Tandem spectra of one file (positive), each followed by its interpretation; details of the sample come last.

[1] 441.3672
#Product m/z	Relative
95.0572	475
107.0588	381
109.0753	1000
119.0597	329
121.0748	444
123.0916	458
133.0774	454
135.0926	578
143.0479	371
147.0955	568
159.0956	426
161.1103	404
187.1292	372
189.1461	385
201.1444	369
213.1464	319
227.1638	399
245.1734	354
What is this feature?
Fragments with one fitting formula: 123.0916 C7H11N2+, 119.0597 C7H7N2+, 109.0753 C6H9N2+. tR 6.0 min.

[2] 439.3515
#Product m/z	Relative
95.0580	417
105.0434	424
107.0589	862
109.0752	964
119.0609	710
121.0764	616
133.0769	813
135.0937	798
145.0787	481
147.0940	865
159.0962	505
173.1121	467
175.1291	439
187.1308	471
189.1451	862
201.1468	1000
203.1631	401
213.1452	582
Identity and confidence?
Fragments with one fitting formula: 121.0764 C7H9N2+, 109.0752 C6H9N2+. tR 6.1 min.

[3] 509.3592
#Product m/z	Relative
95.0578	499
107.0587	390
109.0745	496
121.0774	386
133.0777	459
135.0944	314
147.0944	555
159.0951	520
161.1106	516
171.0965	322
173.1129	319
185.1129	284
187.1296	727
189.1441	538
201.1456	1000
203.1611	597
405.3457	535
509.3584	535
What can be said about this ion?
Not annotated. tR 6.1 min.

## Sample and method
Sample origin: Fomitopsis maunceae
Mass spectrometer: impact HD
Run details: extract: methanol; setting: wild collected, mushroom festival, rural; material: mushroom fruiting body tissue
Data set: Mount Pisgah Mushrooms 2019 Samples
Accession: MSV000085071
